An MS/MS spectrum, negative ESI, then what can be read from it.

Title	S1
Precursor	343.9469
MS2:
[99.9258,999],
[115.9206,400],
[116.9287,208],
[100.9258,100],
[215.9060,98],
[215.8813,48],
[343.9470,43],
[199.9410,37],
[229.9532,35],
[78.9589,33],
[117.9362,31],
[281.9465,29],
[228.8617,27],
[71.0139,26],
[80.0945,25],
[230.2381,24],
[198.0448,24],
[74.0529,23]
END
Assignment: Likely inorganic or metal-containing ion.
